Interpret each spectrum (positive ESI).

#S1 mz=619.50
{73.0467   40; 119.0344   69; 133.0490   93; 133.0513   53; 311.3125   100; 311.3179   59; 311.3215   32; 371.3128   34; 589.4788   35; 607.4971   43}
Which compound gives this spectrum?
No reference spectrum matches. No formula scored well. Small ions: 133.0513 C6H5N4+, 119.0344 C4H7O4+. Retention time: 1185 s.

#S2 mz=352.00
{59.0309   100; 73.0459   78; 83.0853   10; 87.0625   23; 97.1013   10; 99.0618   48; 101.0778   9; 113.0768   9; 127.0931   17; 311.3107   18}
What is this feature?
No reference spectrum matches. No formula scored well. Small ions: 97.1013 C7H13+, 83.0853 C6H11+. Retention time: 1182 s.

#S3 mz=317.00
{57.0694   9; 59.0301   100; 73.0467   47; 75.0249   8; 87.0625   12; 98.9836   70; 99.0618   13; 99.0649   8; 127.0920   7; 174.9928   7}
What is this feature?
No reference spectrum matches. No formula scored well. Retention time: 1181 s.

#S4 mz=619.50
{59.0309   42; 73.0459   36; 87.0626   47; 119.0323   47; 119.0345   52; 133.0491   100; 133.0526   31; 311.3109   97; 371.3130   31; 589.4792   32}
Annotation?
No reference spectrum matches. No formula scored well. Retention time: 1187 s.

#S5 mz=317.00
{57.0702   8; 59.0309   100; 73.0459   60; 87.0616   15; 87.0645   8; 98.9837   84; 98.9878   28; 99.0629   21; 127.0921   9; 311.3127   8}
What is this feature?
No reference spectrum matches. No formula scored well. Small ions: 57.0702 C4H9+. Retention time: 1188 s.

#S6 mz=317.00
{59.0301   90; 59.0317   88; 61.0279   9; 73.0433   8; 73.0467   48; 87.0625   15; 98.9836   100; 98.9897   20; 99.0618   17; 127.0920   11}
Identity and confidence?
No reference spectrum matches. No formula scored well. Retention time: 1182 s.

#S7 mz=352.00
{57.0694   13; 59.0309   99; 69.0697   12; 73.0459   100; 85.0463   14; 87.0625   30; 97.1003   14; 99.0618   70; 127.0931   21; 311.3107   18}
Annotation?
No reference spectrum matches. No formula scored well. Small ions: 69.0697 C5H9+. Retention time: 1185 s.

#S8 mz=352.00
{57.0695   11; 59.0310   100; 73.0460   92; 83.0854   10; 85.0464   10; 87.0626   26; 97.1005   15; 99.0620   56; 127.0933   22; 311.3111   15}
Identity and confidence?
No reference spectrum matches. No formula scored well. Small ions: 83.0854 C6H11+, 57.0695 C4H9+. Retention time: 1179 s.

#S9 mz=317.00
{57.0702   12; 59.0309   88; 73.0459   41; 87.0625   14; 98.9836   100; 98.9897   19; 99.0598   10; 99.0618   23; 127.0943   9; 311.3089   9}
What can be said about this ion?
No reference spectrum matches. No formula scored well. Small ions: 57.0702 C4H9+. Retention time: 1183 s.

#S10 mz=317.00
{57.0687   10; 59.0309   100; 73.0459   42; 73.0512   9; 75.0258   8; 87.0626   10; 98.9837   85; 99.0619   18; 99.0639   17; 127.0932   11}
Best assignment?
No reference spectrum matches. No formula scored well. Retention time: 1188 s.

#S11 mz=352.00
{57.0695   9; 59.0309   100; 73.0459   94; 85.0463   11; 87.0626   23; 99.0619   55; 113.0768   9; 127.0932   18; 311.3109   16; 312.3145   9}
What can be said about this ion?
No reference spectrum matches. No formula scored well. Small ions: 57.0695 C4H9+. Retention time: 1186 s.

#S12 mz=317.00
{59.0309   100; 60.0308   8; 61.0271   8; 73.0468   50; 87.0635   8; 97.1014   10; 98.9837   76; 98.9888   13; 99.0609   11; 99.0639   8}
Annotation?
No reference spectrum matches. No formula scored well. Small ions: 97.1014 C7H13+. Retention time: 1186 s.

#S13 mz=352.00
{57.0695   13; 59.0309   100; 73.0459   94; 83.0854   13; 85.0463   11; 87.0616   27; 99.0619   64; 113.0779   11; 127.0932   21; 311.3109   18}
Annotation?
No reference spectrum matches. No formula scored well. Small ions: 83.0854 C6H11+, 57.0695 C4H9+. Retention time: 1187 s.

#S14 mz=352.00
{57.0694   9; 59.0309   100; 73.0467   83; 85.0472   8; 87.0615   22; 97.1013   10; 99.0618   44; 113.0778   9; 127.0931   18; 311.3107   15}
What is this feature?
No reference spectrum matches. No formula scored well. Small ions: 97.1013 C7H13+. Retention time: 1183 s.

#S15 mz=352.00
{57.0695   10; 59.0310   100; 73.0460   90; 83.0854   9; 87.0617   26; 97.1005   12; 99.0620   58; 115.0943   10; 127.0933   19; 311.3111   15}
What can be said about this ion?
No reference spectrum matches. No formula scored well. Small ions: 83.0854 C6H11+, 57.0695 C4H9+. Retention time: 1179 s.

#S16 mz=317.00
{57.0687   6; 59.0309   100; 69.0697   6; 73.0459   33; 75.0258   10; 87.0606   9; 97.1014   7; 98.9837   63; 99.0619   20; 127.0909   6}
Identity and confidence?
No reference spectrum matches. No formula scored well. Small ions: 97.1014 C7H13+, 69.0697 C5H9+. Retention time: 1189 s.

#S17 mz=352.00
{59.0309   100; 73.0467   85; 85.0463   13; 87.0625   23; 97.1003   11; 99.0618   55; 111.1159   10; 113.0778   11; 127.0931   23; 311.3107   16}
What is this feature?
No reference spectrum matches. No formula scored well. Retention time: 1184 s.

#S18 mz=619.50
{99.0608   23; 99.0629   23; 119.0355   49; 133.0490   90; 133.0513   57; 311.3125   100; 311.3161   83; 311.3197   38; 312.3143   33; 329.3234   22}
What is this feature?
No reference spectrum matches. No formula scored well. Small ions: 133.0513 C6H5N4+, 119.0355 C5H3N4+. Retention time: 1183 s.

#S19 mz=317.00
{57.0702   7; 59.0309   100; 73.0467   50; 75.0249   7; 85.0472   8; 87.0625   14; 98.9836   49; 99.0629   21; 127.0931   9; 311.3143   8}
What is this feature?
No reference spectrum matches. No formula scored well. Small ions: 57.0702 C4H9+. Retention time: 1184 s.

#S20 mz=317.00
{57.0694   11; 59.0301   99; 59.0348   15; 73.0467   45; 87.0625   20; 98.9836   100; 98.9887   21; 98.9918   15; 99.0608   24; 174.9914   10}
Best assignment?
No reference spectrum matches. No formula scored well. Retention time: 1185 s.

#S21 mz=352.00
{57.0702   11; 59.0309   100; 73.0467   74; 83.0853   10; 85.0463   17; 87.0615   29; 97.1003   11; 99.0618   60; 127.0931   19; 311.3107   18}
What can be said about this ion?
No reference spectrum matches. No formula scored well. Small ions: 83.0853 C6H11+, 57.0702 C4H9+. Retention time: 1181 s.

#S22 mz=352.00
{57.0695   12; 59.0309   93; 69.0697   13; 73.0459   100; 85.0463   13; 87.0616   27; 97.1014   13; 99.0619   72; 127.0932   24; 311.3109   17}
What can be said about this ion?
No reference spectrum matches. No formula scored well. Small ions: 97.1014 C7H13+, 69.0697 C5H9+, 57.0695 C4H9+. Retention time: 1187 s.

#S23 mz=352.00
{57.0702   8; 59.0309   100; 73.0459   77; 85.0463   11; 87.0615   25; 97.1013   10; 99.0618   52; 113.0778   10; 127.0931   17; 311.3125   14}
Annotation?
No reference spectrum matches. No formula scored well. Small ions: 97.1013 C7H13+, 57.0702 C4H9+. Retention time: 1180 s.

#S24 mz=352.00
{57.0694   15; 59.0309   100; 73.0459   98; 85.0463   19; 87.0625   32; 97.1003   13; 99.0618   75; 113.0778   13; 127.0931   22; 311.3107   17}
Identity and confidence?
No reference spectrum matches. No formula scored well. Retention time: 1181 s.

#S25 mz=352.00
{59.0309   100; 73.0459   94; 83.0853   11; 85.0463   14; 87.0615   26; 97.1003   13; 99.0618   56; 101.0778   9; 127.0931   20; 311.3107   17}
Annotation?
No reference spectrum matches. No formula scored well. Small ions: 83.0853 C6H11+. Retention time: 1185 s.

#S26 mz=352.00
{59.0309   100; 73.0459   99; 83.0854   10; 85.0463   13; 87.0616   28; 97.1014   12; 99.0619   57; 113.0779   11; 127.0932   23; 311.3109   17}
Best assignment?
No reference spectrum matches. No formula scored well. Small ions: 97.1014 C7H13+, 83.0854 C6H11+. Retention time: 1188 s.

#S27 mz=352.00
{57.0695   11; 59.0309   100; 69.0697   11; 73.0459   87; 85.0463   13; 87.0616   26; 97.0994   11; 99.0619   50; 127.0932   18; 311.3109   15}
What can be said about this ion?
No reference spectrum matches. No formula scored well. Small ions: 69.0697 C5H9+, 57.0695 C4H9+. Retention time: 1188 s.

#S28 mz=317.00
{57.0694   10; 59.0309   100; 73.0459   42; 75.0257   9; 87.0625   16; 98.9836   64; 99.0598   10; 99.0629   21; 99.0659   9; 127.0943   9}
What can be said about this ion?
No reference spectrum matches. No formula scored well. Retention time: 1184 s.

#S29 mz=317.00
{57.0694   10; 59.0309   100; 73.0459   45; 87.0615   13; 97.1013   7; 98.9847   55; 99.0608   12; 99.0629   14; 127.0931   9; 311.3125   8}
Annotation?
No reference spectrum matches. No formula scored well. Small ions: 97.1013 C7H13+. Retention time: 1181 s.

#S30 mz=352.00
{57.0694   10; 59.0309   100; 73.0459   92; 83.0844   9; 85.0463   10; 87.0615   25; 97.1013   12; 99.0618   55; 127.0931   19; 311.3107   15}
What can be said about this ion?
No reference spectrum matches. No formula scored well. Small ions: 97.1013 C7H13+. Retention time: 1182 s.

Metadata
Run type: blank
Method: in-house method, reversed-phase LC-HRMS
